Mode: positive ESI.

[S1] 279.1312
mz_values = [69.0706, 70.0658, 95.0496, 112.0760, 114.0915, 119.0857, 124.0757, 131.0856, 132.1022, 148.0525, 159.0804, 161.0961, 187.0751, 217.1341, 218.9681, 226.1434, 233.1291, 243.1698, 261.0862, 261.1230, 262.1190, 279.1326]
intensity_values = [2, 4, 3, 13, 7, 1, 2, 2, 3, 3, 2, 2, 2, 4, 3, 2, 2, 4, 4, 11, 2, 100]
Fragments with one fitting formula: 132.1022 C6H14NO2+, 124.0757 C7H10NO+, 119.0857 C9H11+, 114.0915 C6H12NO+, 112.0760 C6H10NO+, 95.0496 C6H7O+, 70.0658 C4H8N+. Commonly read as 70.0658 (proline immonium), though other structures fit. Observed at 108 s.

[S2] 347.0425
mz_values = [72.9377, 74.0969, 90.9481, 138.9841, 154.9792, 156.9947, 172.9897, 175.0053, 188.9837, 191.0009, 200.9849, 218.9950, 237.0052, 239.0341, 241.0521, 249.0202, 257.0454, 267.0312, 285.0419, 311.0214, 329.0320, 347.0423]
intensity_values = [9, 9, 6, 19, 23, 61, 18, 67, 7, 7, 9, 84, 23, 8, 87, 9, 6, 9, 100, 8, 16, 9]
Reads as metal adduct ion. Observed at 108 s.

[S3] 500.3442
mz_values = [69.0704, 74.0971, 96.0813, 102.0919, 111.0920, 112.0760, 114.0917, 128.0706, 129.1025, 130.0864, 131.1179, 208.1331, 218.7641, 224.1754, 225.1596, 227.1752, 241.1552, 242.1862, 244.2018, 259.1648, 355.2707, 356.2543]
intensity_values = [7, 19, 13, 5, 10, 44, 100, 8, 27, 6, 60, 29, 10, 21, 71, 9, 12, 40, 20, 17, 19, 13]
Fragments with one fitting formula: 131.1179 C6H15N2O+, 130.0864 C6H12NO2+, 129.1025 C6H13N2O+, 128.0706 C6H10NO2+, 114.0917 C6H12NO+, 112.0760 C6H10NO+, 111.0920 C6H11N2+, 102.0919 C5H12NO+, 96.0813 C6H10N+, 74.0971 C4H12N+, 69.0704 C5H9+. Observed at 115 s.

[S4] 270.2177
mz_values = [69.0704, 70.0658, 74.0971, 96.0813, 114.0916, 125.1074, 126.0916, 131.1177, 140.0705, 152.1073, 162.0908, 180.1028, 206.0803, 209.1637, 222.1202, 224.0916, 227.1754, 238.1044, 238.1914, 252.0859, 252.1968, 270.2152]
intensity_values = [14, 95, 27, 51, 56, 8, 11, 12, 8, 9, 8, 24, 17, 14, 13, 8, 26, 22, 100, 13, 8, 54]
Neutral losses: CH4O to 238.1914. Fragments with one fitting formula: 152.1073 C9H14NO+, 126.0916 C7H12NO+, 125.1074 C7H13N2+, 114.0916 C6H12NO+, 96.0813 C6H10N+, 74.0971 C4H12N+, 70.0658 C4H8N+, 69.0704 C5H9+. Commonly read as 70.0658 (proline immonium), though other structures fit. Observed at 118 s.

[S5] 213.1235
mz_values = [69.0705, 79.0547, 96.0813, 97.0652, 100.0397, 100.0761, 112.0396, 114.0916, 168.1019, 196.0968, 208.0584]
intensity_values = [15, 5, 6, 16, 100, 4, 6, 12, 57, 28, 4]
Ion C10H17N2O3+, likely [M+H]+ of C10H16N2O3; structure open. Observed at 118 s.
Peak formulas, by exact mass: 69.0705 C5H9+ | 79.0547 C6H7+ | 96.0813 C6H10N+ | 97.0652 C6H9O+ | 100.0397 C4H6NO2+ | 100.0761 C5H10NO+ | 112.0396 C5H6NO2+ | 114.0916 C6H12NO+ | 168.1019 C9H14NO2+ | 196.0968 C10H14NO3+

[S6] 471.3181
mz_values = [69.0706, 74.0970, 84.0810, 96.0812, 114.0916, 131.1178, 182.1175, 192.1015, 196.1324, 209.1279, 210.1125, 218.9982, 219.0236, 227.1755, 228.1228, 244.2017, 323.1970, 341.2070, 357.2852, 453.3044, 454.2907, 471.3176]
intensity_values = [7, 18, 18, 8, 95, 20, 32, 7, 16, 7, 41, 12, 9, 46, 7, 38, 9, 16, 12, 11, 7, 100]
Fragments with one fitting formula: 114.0916 C6H12NO+, 96.0812 C6H10N+, 84.0810 C5H10N+, 74.0970 C4H12N+, 69.0706 C5H9+. Commonly read as 84.0810 (lysine or pipecolate immonium), though other structures fit. Observed at 124 s.

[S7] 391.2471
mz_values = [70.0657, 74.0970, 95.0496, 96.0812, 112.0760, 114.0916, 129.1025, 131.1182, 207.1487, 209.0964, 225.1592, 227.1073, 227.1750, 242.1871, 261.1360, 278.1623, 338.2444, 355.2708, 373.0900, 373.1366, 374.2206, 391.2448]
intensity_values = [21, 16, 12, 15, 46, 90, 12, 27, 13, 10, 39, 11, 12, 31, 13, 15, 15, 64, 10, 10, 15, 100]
Candidate ion formulas, none certain: C18H36ClN4O3+ (score 0.08, explains 71%). Neutral losses: NH3 to 374.2206, HCl to 355.2708. Fragments with one fitting formula: 131.1182 C6H15N2O+, 129.1025 C6H13N2O+, 114.0916 C6H12NO+, 112.0760 C6H10NO+, 96.0812 C6H10N+, 95.0496 C6H7O+, 74.0970 C4H12N+, 70.0657 C4H8N+. Commonly read as 70.0657 (proline immonium), though other structures fit. Observed at 126 s.

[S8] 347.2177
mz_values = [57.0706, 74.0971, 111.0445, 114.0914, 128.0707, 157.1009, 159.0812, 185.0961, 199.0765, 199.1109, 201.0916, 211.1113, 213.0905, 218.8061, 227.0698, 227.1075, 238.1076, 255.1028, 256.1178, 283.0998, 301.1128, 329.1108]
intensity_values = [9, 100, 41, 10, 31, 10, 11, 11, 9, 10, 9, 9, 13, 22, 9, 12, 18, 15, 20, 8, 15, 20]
Candidate ion formulas, none certain: C16H31N2O6+ (score 0.16, explains 34%). Fragments with one fitting formula: 128.0707 C6H10NO2+, 114.0914 C6H12NO+, 111.0445 C6H7O2+, 74.0971 C4H12N+. Observed at 127 s.

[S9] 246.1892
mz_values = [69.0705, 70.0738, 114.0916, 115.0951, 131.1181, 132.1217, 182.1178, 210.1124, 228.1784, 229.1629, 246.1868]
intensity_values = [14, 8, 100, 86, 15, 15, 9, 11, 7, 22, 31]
Neutral losses: NH3 to 229.1629. Fragments with one fitting formula: 114.0916 C6H12NO+, 69.0705 C5H9+. Observed at 128 s.

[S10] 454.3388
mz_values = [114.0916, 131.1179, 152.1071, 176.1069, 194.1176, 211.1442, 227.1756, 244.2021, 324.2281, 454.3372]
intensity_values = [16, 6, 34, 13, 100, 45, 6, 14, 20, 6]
Candidate ion formulas, none certain: C23H44N5O4+ (score 0.22, explains 83%). Fragments with one fitting formula: 152.1071 C9H14NO+, 131.1179 C6H15N2O+, 114.0916 C6H12NO+. Observed at 131 s.

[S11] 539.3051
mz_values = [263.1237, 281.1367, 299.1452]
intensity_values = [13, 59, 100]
Ion C24H44N4NaO8+, likely [2M+Na]+ of C12H22N2O4; structure open. This ion alone may not settle the call. Observed at 132 s.
Peak formulas, by exact mass: 263.1237 C10H19N2O6+ | 281.1367 C13H22NaO5+ | 299.1452 C10H23N2O8+

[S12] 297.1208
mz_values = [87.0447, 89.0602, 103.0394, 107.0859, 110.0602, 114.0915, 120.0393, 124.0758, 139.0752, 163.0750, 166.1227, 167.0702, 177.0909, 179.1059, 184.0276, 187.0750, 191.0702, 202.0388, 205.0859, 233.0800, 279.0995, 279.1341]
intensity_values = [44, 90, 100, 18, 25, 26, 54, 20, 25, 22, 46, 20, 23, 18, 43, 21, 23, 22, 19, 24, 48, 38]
Fragments with one fitting formula: 124.0758 C7H10NO+, 114.0915 C6H12NO+, 110.0602 C6H8NO+, 107.0859 C8H11+, 103.0394 C4H7O3+, 89.0602 C4H9O2+, 87.0447 C4H7O2+. Commonly read as 89.0602 (polyethylene glycol unit), though other structures fit. Observed at 133 s.

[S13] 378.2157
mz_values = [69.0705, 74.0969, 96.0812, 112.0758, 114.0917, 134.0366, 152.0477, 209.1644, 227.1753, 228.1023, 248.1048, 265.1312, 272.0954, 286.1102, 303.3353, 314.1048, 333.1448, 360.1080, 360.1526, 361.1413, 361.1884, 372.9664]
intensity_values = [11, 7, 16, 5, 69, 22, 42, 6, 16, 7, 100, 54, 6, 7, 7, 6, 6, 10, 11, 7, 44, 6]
Tentatively O=C1CCCCCNC(=O)CCCCCNC(=O)CCCCCN1 (C18H33N3O3, [M+K]+). This ion alone may not settle the call. Observed at 133 s.
Peak formulas, by exact mass: 69.0705 C5H9+ | 74.0969 C4H12N+ | 96.0812 C6H10N+ | 112.0758 C6H10NO+ | 114.0917 C6H12NO+ | 134.0366 C6H9KN+ | 152.0477 C6H11KNO+ | 227.1753 C12H23N2O2+ | 248.1048 C12H19KNO2+ | 265.1312 C12H22KN2O2+

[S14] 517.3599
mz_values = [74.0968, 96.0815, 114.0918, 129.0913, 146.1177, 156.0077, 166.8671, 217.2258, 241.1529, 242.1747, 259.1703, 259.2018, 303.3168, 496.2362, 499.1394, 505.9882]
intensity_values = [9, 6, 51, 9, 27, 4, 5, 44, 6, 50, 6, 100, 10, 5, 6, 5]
Fragments with one fitting formula: 146.1177 C7H16NO2+, 129.0913 C7H13O2+, 114.0918 C6H12NO+, 96.0815 C6H10N+, 74.0968 C4H12N+. Observed at 133 s.

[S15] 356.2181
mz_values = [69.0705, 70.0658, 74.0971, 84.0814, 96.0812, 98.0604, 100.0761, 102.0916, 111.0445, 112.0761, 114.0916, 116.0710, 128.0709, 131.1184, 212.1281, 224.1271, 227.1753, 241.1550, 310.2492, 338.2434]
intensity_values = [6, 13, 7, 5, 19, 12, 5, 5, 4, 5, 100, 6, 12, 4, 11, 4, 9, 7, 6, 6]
Tentative composition C17H30N3O5+. Observed at 134 s.
Peak formulas, by exact mass: 69.0705 C5H9+ | 70.0658 C4H8N+ | 74.0971 C4H12N+ | 84.0814 C5H10N+ | 96.0812 C6H10N+ | 98.0604 C5H8NO+ | 100.0761 C5H10NO+ | 102.0916 C5H12NO+ | 111.0445 C6H7O2+ | 112.0761 C6H10NO+ | 114.0916 C6H12NO+ | 116.0710 C5H10NO2+ | 128.0709 C6H10NO2+ | 131.1184 C6H15N2O+ | 212.1281 C11H18NO3+ | 227.1753 C12H23N2O2+ | 241.1550 C12H21N2O3+

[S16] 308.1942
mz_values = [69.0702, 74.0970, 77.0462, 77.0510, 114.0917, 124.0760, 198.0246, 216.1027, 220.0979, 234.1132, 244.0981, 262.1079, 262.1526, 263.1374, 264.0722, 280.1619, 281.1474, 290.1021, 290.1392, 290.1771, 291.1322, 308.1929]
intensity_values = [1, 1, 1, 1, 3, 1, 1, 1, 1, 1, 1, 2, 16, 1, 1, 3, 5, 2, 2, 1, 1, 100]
Neutral losses: C2H6O to 262.1526. Fragments with one fitting formula: 124.0760 C7H10NO+, 114.0917 C6H12NO+, 74.0970 C4H12N+, 69.0702 C5H9+. Observed at 144 s.

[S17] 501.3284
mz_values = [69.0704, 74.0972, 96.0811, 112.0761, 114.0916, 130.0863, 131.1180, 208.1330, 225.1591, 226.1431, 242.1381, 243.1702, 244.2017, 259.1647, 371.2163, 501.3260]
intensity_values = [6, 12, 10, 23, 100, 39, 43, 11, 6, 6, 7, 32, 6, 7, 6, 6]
Fragments with one fitting formula: 131.1180 C6H15N2O+, 130.0863 C6H12NO2+, 114.0916 C6H12NO+, 112.0761 C6H10NO+, 96.0811 C6H10N+, 69.0704 C5H9+. Observed at 144 s.

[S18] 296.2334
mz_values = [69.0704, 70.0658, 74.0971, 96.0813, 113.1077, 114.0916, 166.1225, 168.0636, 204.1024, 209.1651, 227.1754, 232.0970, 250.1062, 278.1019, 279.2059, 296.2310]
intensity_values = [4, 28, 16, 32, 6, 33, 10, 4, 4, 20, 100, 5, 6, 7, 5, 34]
Ion C16H30N3O2+, likely [M+H]+ of C16H29N3O2; structure open. Observed at 146 s.
Peak formulas, by exact mass: 69.0704 C5H9+ | 70.0658 C4H8N+ | 74.0971 C4H12N+ | 96.0813 C6H10N+ | 113.1077 C6H13N2+ | 114.0916 C6H12NO+ | 166.1225 C10H16NO+ | 209.1651 C12H21N2O+ | 227.1754 C12H23N2O2+ | 296.2310 precursor

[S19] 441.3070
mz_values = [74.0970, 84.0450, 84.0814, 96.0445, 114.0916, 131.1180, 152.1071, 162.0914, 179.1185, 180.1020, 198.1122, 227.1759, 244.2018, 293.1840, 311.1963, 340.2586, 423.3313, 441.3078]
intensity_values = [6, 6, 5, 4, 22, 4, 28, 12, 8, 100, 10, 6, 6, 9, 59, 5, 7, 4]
Fragments with one fitting formula: 152.1071 C9H14NO+, 114.0916 C6H12NO+, 84.0814 C5H10N+, 84.0450 C4H6NO+, 74.0970 C4H12N+. Observed at 148 s.

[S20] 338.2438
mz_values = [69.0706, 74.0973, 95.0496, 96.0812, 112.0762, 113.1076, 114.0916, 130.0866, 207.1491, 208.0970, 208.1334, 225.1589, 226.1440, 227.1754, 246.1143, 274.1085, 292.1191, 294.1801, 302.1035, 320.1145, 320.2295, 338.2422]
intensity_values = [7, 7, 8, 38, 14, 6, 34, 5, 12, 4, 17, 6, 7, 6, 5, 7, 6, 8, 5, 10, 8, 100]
Candidate ion formulas, none certain: C18H32N3O3+ (score 0.86, explains 48%). The first would be C18H31N3O3 as [M+H]+. Assuming C18H32N3O3+: assigned ions: 227.1754 C12H23N2O2+, 226.1440 C12H20NO3+, 208.1334 C12H18NO2+, 208.0970 C11H14NO3+, 207.1491 C12H19N2O+, 130.0866 C6H12NO2+, 114.0916 C6H12NO+, 113.1076 C6H13N2+, 112.0762 C6H10NO+, 96.0812 C6H10N+, 95.0496 C6H7O+, 74.0973 C4H12N+, 69.0706 C5H9+. Observed at 150 s.

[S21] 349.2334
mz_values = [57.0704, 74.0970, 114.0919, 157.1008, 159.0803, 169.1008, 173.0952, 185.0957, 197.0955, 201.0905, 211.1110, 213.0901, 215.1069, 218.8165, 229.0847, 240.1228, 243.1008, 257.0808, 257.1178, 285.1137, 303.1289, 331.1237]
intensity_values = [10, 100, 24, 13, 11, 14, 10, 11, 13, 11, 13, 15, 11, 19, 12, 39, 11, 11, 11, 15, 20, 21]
Fragments with one fitting formula: 114.0919 C6H12NO+, 74.0970 C4H12N+, 57.0704 C4H9+. Observed at 154 s.

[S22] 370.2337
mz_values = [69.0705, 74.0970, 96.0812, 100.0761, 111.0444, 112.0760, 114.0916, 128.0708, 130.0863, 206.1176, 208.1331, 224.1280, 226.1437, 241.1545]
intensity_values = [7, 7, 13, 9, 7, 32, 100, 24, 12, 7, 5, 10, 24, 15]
Tentative composition C18H32N3O5+. Observed at 160 s.
Peak formulas, by exact mass: 69.0705 C5H9+ | 74.0970 C4H12N+ | 96.0812 C6H10N+ | 100.0761 C5H10NO+ | 111.0444 C6H7O2+ | 112.0760 C6H10NO+ | 114.0916 C6H12NO+ | 128.0708 C6H10NO2+ | 130.0863 C6H12NO2+ | 206.1176 C12H16NO2+ | 208.1331 C12H18NO2+ | 224.1280 C12H18NO3+ | 226.1437 C12H20NO3+ | 241.1545 C12H21N2O3+

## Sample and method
Source given for the study: environmental samples
Acquired on: Q Exactive
Study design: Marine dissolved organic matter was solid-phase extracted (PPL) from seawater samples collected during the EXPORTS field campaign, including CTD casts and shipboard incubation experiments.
Run details: setting: shipboard incubation experiment; method: LC-MS/MS positive mode, Q Exactive; material: seawater dissolved organic matter (PPL extract)
Data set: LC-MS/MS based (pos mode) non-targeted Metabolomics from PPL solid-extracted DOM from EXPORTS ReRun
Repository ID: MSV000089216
